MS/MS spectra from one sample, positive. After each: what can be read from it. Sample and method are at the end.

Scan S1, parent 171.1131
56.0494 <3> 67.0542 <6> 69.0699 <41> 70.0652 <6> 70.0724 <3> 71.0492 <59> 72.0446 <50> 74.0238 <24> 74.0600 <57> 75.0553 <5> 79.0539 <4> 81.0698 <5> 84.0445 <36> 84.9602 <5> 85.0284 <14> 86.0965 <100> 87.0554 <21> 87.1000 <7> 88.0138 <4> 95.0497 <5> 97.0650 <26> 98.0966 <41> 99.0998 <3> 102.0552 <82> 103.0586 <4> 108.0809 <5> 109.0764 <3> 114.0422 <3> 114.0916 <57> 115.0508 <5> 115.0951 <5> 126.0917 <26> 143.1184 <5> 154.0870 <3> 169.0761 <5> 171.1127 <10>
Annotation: Ion formula probably C8H15N2O2+. Likely class: Carboxylic acids and derivatives. Confidence 0.76. tR 6.1 min.
Assigned peaks: 171.1127 C8H15N2O2+ (precursor); 143.1184 C7H15N2O+ (CO lost); 126.0917 C7H12NO+ (CH3NO lost); 115.0508 C4H7N2O2+ (C4H8 lost); 114.0916 C6H12NO+ (C2H3NO lost); 108.0809 C7H10N+ (CH5NO2 lost); 102.0552 C4H8NO2+ (C4H7N lost); 98.0966 C6H12N+ (C2H3NO2 lost); 97.0650 C6H9O+ (C2H6N2O lost); 95.0497 C6H7O+ (C2H8N2O lost); 87.0554 C3H7N2O+ (C5H8O lost); 86.0965 C5H12N+ (C3H3NO2 lost); 85.0284 C4H5O2+ (C4H10N2 lost); 84.0445 C4H6NO+ (C4H9NO lost); 81.0698 C6H9+ (C2H6N2O2 lost); 79.0539 C6H7+ (C2H8N2O2 lost); 75.0553 C2H7N2O+ (C6H8O lost); 74.0600 C3H8NO+ (C5H7NO lost); 74.0238 C2H4NO2+ (C6H11N lost); 72.0446 C3H6NO+ (C5H9NO lost); 71.0492 C4H7O+; 70.0652 C4H8N+; 69.0699 C5H9+; 67.0542 C5H7+

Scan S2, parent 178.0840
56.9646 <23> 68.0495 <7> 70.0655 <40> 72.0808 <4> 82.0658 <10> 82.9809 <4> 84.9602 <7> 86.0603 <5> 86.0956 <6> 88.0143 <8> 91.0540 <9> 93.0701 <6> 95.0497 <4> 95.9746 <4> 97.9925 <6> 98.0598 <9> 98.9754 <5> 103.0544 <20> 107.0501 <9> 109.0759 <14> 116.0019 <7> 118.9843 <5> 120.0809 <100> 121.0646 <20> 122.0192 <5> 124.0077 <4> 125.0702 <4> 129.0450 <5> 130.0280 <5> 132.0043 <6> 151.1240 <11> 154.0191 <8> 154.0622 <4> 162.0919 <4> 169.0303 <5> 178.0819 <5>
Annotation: Likely formula C8H13NO2 ([M+Na]+, ion C8H13NNaO2+). This ion alone may not settle the call. Confidence 0.79. tR 6.3 min.
Assigned peaks: 121.0646 C8H9O+ (H4NNaO lost); 120.0809 C8H10N+ (H3NaO2 lost); 107.0501 C7H7O+ (CH6NNaO lost); 103.0544 C8H7+ (H6NNaO2 lost); 98.0598 C5H8NO+ (C3H5NaO lost); 95.0497 C6H7O+ (C2H6NNaO lost); 93.0701 C7H9+ (CH4NNaO2 lost); 91.0540 C7H7+ (CH6NNaO2 lost); 86.0603 C4H8NO+ (C4H5NaO lost); 82.0658 C5H8N+ (C3H5NaO2 lost); 70.0655 C4H8N+; 68.0495 C4H6N+

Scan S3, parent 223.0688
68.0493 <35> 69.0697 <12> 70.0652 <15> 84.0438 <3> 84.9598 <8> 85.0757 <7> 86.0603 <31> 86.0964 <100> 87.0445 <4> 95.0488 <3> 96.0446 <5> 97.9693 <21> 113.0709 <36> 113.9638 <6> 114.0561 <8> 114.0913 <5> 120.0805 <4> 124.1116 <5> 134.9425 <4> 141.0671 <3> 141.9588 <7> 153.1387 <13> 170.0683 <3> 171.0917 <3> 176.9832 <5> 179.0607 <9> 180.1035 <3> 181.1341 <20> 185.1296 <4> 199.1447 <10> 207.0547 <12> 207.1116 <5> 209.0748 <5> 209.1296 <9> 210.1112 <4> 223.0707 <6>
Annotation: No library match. Formula: undetermined. Fragments with one fitting formula: 113.0709 C5H9N2O+, 96.0446 C5H6NO+, 86.0603 C4H8NO+, 85.0757 C4H9N2+, 70.0652 C4H8N+, 69.0697 C5H9+, 68.0493 C4H6N+. Commonly read as 70.0652 (proline immonium), though other structures fit. tR 6.3 min.

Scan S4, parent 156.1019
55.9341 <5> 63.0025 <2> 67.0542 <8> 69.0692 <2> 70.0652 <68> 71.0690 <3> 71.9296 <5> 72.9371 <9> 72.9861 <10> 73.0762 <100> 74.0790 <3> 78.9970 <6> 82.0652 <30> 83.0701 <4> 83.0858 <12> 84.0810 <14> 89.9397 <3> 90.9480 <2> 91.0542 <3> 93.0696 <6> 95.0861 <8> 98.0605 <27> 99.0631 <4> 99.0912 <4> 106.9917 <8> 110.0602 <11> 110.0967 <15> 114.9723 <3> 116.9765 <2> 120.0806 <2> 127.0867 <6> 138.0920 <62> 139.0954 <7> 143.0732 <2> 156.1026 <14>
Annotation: Likely formula C8H13NO2 ([M+H]+, ion C8H14NO2+). Confidence 0.86. tR 6.3 min.
Assigned peaks: 156.1026 C8H14NO2+ (precursor); 138.0920 C8H12NO+ (H2O lost); 110.0967 C7H12N+ (CH2O2 lost); 110.0602 C6H8NO+ (C2H6O lost); 98.0605 C5H8NO+ (C3H6O lost); 95.0861 C7H11+ (CH3NO2 lost); 93.0696 C7H9+ (CH5NO2 lost); 84.0810 C5H10N+ (C3H4O2 lost); 83.0858 C6H11+ (C2H3NO2 lost); 82.0652 C5H8N+ (C3H6O2 lost); 70.0652 C4H8N+ (C4H6O2 lost); 67.0542 C5H7+ (C3H7NO2 lost)

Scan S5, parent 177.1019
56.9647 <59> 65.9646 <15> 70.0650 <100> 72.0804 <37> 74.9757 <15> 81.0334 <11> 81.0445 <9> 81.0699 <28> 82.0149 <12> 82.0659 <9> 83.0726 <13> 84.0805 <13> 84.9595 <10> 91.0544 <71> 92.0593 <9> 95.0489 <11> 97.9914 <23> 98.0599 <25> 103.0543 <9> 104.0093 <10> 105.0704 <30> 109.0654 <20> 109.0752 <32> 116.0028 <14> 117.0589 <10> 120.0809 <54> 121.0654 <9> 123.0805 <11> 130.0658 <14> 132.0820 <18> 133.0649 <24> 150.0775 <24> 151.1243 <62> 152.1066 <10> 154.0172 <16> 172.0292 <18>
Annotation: Likely formula C10H12N2O ([M+H]+, ion C10H13N2O+). Confidence 0.76. tR 6.5 min.
Assigned peaks: 133.0649 C9H9O+ (CH4N2 lost); 132.0820 C9H10N+ (CH3NO lost); 130.0658 C9H8N+ (CH5NO lost); 123.0805 C8H11O+ (C2H2N2 lost); 121.0654 C8H9O+ (C2H4N2 lost); 120.0809 C8H10N+ (C2H3NO lost); 109.0654 C7H9O+ (C3H4N2 lost); 105.0704 C8H9+ (C2H4N2O lost); 103.0543 C8H7+ (C2H6N2O lost); 98.0599 C5H8NO+ (C5H5N lost); 95.0489 C6H7O+ (C4H6N2 lost); 91.0544 C7H7+ (C3H6N2O lost); 84.0805 C5H10N+ (C5H3NO lost); 82.0659 C5H8N+ (C5H5NO lost); 81.0699 C6H9+ (C4H4N2O lost); 81.0445 C4H5N2+ (C6H8O lost); 81.0334 C5H5O+ (C5H8N2 lost); 72.0804 C4H10N+; 70.0650 C4H8N+

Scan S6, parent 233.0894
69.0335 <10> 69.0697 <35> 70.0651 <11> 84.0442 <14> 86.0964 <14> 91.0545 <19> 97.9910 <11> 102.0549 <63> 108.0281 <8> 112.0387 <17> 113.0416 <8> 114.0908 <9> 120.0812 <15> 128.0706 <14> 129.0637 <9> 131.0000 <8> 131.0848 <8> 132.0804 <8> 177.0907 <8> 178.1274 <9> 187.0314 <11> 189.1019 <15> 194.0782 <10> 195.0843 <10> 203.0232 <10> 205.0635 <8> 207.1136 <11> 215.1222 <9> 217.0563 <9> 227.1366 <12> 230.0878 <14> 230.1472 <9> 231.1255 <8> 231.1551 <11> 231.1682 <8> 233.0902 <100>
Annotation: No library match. Formula: undetermined. Fragments with one fitting formula: 132.0804 C9H10N+, 128.0706 C6H10NO2+, 120.0812 C8H10N+, 102.0549 C4H8NO2+, 91.0545 C7H7+, 86.0964 C5H12N+, 84.0442 C4H6NO+, 70.0651 C4H8N+, 69.0697 C5H9+, 69.0335 C4H5O+. Commonly read as 120.0812 (phenylalanine immonium), 91.0545 (benzyl or tropylium), 86.0964 (leucine or isoleucine immonium), though other structures fit. tR 7.0 min.

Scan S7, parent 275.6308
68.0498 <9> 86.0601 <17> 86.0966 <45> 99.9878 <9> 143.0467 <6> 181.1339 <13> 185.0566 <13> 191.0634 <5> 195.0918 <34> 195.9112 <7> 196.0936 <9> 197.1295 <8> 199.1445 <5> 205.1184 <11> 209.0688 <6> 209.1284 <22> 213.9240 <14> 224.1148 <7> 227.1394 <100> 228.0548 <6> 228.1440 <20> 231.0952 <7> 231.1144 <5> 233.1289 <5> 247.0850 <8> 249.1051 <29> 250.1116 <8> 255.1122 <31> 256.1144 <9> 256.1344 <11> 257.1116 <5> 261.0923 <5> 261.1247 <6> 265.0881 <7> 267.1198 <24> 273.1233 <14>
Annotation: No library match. Formula: undetermined. Fragments with one fitting formula: 68.0498 C4H6N+. tR 7.0 min.

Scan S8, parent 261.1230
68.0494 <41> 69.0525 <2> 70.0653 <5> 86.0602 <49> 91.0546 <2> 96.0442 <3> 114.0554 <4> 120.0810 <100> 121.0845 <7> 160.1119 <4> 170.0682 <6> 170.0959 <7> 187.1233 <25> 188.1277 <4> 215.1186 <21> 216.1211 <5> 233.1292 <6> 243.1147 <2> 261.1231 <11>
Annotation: Likely cyclo(-L-Phe-D-6-Hyp), O=C1C(Cc2ccccc2)N=C(O)C2(O)CCCN12 or a close isomer (C14H16N2O3, [M+H]+). Likely class: Carboxylic acids and derivatives. Confidence 0.72. tR 7.0 min.
Assigned peaks: 261.1231 C14H17N2O3+ (precursor); 233.1292 C13H17N2O2+ (CO lost); 215.1186 C13H15N2O+ (CH2O2 lost); 187.1233 C12H15N2+ (C2H2O3 lost); 170.0959 C12H12N+ (C2H5NO3 lost); 120.0810 C8H10N+; 86.0602 C4H8NO+; 70.0653 C4H8N+; 68.0494 C4H6N+
Candidates for C14H16N2O3 [M+H]+, with the chance of each: cyclo(Phe-4-Hyp), O=C1C(Cc2ccccc2)N=C(O)C2CC(O)CN12, p=30%; cyclo(-L-Phe-D-6-Hyp), O=C1C(Cc2ccccc2)N=C(O)C2(O)CCCN12, p=22%; O=C1NC(Cc2ccccc2)C(=O)N2CCC(O)C12, p=8%; 3S-hydroxylcyclo(S-Pro-S-Phe), O=C1NC(Cc2ccccc2)C(=O)N2C(O)CCC12, p=6%; something else, p=34%

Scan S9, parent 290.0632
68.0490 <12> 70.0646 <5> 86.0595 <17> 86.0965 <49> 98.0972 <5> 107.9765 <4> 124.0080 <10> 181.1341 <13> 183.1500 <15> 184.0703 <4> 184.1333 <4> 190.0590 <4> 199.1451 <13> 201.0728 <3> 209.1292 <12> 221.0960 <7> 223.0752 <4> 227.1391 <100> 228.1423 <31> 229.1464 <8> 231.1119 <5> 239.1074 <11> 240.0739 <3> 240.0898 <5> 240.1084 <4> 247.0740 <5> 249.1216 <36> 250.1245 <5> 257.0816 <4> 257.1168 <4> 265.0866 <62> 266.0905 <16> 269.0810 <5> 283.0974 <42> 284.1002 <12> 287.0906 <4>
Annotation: Ion formula probably C12H13NNaO6+. This ion alone may not settle the call. Much of the strong signal is not assigned to this ion. tR 7.0 min.

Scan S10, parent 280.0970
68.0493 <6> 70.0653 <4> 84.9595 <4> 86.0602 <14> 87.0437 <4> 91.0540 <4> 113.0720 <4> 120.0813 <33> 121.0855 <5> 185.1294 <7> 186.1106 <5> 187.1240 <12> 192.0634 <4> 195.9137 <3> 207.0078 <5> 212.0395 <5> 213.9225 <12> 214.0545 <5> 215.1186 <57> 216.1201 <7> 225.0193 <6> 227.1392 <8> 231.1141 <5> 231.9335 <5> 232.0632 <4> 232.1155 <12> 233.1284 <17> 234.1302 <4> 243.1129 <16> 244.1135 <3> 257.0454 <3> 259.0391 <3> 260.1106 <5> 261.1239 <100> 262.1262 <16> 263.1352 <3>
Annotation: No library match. Formula: undetermined. Fragments with one fitting formula: 86.0602 C4H8NO+, 68.0493 C4H6N+. tR 7.2 min.

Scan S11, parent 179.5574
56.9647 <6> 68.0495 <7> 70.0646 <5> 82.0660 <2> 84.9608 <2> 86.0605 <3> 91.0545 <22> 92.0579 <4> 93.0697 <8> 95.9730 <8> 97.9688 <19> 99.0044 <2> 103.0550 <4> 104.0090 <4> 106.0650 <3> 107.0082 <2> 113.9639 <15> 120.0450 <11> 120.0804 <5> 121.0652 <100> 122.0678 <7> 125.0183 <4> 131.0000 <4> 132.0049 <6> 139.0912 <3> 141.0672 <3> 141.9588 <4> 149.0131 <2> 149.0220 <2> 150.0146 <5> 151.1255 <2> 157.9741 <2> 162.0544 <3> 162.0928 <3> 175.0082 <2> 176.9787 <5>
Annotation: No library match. Formula: undetermined. tR 7.2 min.

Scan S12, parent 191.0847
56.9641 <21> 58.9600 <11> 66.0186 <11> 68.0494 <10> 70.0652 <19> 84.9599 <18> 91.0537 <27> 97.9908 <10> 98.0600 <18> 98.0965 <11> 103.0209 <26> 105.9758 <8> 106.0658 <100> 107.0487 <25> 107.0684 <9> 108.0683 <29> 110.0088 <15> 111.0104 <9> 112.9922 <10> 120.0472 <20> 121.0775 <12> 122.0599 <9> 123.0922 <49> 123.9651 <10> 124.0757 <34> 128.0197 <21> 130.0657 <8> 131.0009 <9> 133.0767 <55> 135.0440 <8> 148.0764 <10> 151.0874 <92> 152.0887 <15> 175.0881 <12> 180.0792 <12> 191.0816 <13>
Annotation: Likely formula C7H14N2O2S ([M+H]+, ion C7H15N2O2S+). Likely class: Carboxylic acids and derivatives. This scan alone may not settle the call. Confidence 0.92. tR 7.4 min.
Assigned peaks: 124.0757 C7H10NO+ (H5NOS lost); 123.0922 C7H11N2+ (H4O2S lost); 122.0599 C7H8NO+ (H7NOS lost); 120.0472 C4H10NOS+ (C3H5NO lost); 107.0487 C7H7O+ (H8N2OS lost); 106.0658 C7H8N+ (H7NO2S lost); 103.0209 C4H7OS+ (C3H8N2O lost); 98.0965 C6H12N+ (CH3NO2S lost); 98.0600 C5H8NO+ (C2H7NOS lost); 91.0537 C7H7+; 70.0652 C4H8N+; 68.0494 C4H6N+

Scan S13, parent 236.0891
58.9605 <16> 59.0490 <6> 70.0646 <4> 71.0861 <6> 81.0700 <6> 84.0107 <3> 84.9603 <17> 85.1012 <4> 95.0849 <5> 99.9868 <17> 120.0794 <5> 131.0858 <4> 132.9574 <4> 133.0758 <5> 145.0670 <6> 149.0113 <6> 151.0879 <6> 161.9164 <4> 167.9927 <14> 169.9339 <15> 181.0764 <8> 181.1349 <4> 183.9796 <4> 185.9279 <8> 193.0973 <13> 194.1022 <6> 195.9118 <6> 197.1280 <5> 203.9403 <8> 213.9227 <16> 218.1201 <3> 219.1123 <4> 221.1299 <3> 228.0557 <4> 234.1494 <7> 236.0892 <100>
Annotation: Ion formula C10H15NNaO4+; adduct and structure open. This ion alone may not settle the call. Much of the strong signal is not assigned to this ion. tR 7.5 min.

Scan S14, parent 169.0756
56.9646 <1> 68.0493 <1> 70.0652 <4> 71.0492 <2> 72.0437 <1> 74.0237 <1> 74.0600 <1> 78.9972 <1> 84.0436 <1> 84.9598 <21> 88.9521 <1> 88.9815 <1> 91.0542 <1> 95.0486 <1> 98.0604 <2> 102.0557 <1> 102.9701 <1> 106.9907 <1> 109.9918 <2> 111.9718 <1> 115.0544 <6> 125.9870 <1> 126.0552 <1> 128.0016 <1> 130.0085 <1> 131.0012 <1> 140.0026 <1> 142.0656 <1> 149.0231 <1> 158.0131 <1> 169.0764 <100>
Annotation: Likely formula C11H8N2 ([M+H]+, ion C11H9N2+). tR 7.5 min.

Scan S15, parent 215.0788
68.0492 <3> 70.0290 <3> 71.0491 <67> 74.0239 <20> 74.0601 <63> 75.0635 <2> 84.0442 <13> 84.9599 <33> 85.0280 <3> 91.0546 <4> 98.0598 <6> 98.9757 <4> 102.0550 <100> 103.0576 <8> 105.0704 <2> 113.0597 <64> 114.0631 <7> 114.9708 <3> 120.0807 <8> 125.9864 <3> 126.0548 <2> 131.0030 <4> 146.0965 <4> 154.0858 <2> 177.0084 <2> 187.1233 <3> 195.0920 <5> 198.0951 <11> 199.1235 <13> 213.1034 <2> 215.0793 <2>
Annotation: Likely formula C10H12N2O2 ([M+Na]+, ion C10H12N2NaO2+). This ion alone may not settle the call. Confidence 0.78. tR 7.5 min.
Assigned peaks: 215.0793 C10H12N2NaO2+ (precursor); 120.0807 C8H10N+ (C2H2NNaO2 lost); 113.0597 C6H9O2+; 102.0550 C4H8NO2+; 98.0598 C5H8NO+; 84.0442 C4H6NO+; 74.0601 C3H8NO+; 74.0239 C2H4NO2+; 71.0491 C4H7O+

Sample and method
Organism or sample type: Pseudomonas aurantiaca
MS platform: maXis
Preparation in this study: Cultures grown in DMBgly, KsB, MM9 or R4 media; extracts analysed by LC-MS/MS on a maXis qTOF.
Run details: medium: KsB; strain: PB-St2
Data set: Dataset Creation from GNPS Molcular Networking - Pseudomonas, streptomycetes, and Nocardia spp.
Tags: paired omics, Pseudomonas, Nocardia, Streptomycetes
